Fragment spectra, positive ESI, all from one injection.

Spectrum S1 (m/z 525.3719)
tall (over 33%): 75.0262 [C3H7S+], 480.3137 [C27H46NO4S+ (C2H7N lost)] | medium (8 to 33%): 92.0527 [C3H10NS+], 145.1008 [C11H13+], 199.1482 [C15H19+], 325.2526 | short (up to 8%): 95.0854 [C7H11+], 105.0696 [C8H9+], 107.0854 [C8H11+], 147.1169 [C11H15+], 157.1009 [C12H13+], 159.1166 [C12H15+], 227.1426 [C16H19O+], 307.2422, 317.2251 [C16H33N2O2S+], 335.2354 [C16H35N2O3S+], 353.2488, 371.2544
Assignment: Ion formula probably C29H53N2O4S+. Another ion of the same compound would help confirm this. Estimated probability 0.55. tR 339 s.

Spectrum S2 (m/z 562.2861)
tall (over 33%): 75.0262 [C3H7S+], 428.2975 | medium (8 to 33%): 92.0527 [C3H10NS+], 209.1324 [C16H17+], 213.1635 [C16H21+], 319.2419 [C24H31+], 337.2517 [C24H33O+], 446.3099 [C23H44NO7+], 464.3195 [C27H46NO3S+ (H2O4S lost)], 482.3351 | short (up to 8%): 81.0697 [C6H9+], 95.0854 [C7H11+], 119.0856 [C9H11+], 133.1008 [C10H13+], 143.0852 [C11H11+], 157.1010 [C12H13+], 171.1165 [C13H15+], 429.2962
Assignment: Ion C27H48NO7S2+, likely [M+H]+ of C27H47NO7S2; structure open. Likely class: Steroids and steroid derivatives. Estimated probability 0.84. tR 347 s.
Chance of each structure for C27H47NO7S2 [M+H]+: CSCCNC(=O)CCC(C)C1CCC2C3C(O)CC4CC(OS(=O)(=O)O)CCC4(C)C3CC(O)C12C (in silico): 15% | CSCCNC(=O)CCC(C)C1CCC2C3C(OS(=O)(=O)O)CC4CC(O)CCC4(C)C3CC(O)C12C (in silico): 4% | not listed: 81%

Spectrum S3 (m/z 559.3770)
tall (over 33%): 124.0427 [C3H10NO2S+], 337.2527 [C16H37N2O3S+], 460.2874 [C27H42NO3S+ (C2H13NO3 lost)], 478.2987 [C27H44NO4S+ (C2H11NO2 lost)] | medium (8 to 33%): 105.0697 [C8H9+], 159.1167 [C12H15+], 209.1331 [C16H17+], 227.1425 [C16H19O+], 319.2416 [C16H35N2O2S+], 496.3101 [C27H46NO5S+ (C2H9NO lost)] | short (up to 8%): 81.0700 [C6H9+], 93.0697 [C7H9+], 145.1010 [C11H13+], 147.1164 [C11H15+], 183.1171 [C14H15+], 199.1470 [C15H19+], 213.1630 [C16H21+], 514.3170
Assignment: Ion C29H55N2O6S+, likely [M+NH4]+ of C29H51NO6S; structure open. Likely class: Steroids and steroid derivatives. Estimated probability 0.89. tR 347 s.

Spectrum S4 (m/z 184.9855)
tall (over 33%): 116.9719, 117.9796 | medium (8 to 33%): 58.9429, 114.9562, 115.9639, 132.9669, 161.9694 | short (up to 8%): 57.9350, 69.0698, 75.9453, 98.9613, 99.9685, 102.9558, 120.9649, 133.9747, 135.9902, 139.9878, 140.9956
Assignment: Likely inorganic or metal-containing ion. Estimated probability 0.80. tR 348 s.

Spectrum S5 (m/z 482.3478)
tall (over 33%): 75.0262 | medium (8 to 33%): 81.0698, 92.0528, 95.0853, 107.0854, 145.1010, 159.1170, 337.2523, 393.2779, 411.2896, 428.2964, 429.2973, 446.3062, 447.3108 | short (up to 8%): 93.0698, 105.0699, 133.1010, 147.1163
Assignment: Composition C27H48NO6+; not identified further. This scan alone may not settle the call. tR 351 s.

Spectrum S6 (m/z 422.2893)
tall (over 33%): 110.0599, 351.2298, 369.2413 [C24H33O3+ (2 H2O + NH3 lost)], 387.2521 [C24H35O4+ (H2O + NH3 lost)] | medium (8 to 33%): 67.0543 [C5H7+], 107.0854 [C8H11+], 119.0854 [C9H11+], 145.1011 [C11H13+], 159.1173 [C12H15+], 189.1114 [C9H17O4+], 197.1326 [C15H17+], 199.1482 [C15H19+], 209.1322 [C16H17+], 243.1380, 323.2350, 333.2213 [C24H29O+ (H11NO4 lost)], 405.2644 [C24H37O5+ (NH3 lost)], 422.2905 [C24H40NO5+ precursor]
Assignment: Ion formula probably C24H40NO5+. Likely class: Steroids and steroid derivatives. This scan alone may not settle the call. Estimated probability 0.81. tR 344 s.

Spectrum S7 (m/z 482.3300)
tall (over 33%): 75.0262 [C3H7S+], 428.2981 [C27H42NOS+ (3 H2O lost)] | medium (8 to 33%): 92.0527 [C3H10NS+], 93.0699 [C7H9+], 95.0853 [C7H11+], 119.0856 [C9H11+], 159.1167 [C12H15+], 213.1637 [C16H21+], 337.2516 [C24H33O+], 411.2895, 429.3012, 446.3085 [C27H44NO2S+ (2 H2O lost)] | short (up to 8%): 81.0696 [C6H9+], 105.0699 [C8H9+], 107.0854 [C8H11+], 133.1013 [C10H13+], 145.1013 [C11H13+], 147.1169 [C11H15+]
Assignment: Tentatively CSCCNC(=O)CCC(C)C1CCC2C3C(O)C(O)C4CC(O)CCC4(C)C3CCC12C (C27H47NO4S, [M+H]+). Likely class: Steroids and steroid derivatives. Estimated probability 0.54. tR 351 s.
Chance of each structure for C27H47NO4S [M+H]+: CSCCNC(=O)CCC(C)C1CCC2C3C(O)C(O)C4CC(O)CCC4(C)C3CCC12C: 54% | CSCCNC(=O)CCC(C)C1CCC2C3C(O)CC4CC(O)CCC4(C)C3CC(O)C12C: 17% | not listed: 29%

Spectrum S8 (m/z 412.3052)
tall (over 33%): 341.2471 [C23H33O2+ (H9NO3 lost)], 359.2577 [C23H35O3+ (2 H2O + NH3 lost)] | medium (8 to 33%): 105.0699 [C8H9+], 107.0854 [C8H11+], 119.0854 [C9H11+], 133.1013 [C10H13+], 171.1167 [C13H15+], 213.1634 [C16H21+], 281.2267 [C21H29+] | short (up to 8%): 81.0698 [C6H9+], 95.0854 [C7H11+], 121.1010 [C9H13+], 159.1167 [C12H15+], 173.1320 [C13H17+], 185.1323 [C14H17+], 199.1478 [C15H19+], 231.1383, 323.2353
Assignment: Tentatively Norcholic acid, CC(CC(=O)O)C1CCC2C3C(O)CC4CC(O)CCC4(C)C3CC(O)C12C (C23H38O5, [M+NH4]+). Likely class: Steroids and steroid derivatives. Estimated probability 0.52. tR 344 s.
Chance of each structure for C23H38O5 [M+NH4]+: Norcholic acid, CC(CC(=O)O)C1CCC2C3C(O)CC4CC(O)CCC4(C)C3CC(O)C12C: 52% | CC(CCC(=O)O)C1CCC2C1C(O)CC1C2C(O)CC2CC(O)CCC21C: 8% | CC(CCC(=O)O)C1CCC2C3C(O)CC4CC(O)CCC4C3CC(O)C12C: 5% | Noravicholic acid, CC(CC(=O)O)C1C(O)CC2C3C(O)CC4CC(O)CCC4(C)C3CCC21C: 4% | CC(CCC(=O)O)C1C(O)CC2C1CCC1C2C(O)CC2CC(O)CCC21C: 4% | not listed: 27%

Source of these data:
Source: Mus musculus
Acquired on: Q Exactive
Sample: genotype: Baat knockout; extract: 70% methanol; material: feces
Dataset: BAAT knockout mouse metabolome
MassIVE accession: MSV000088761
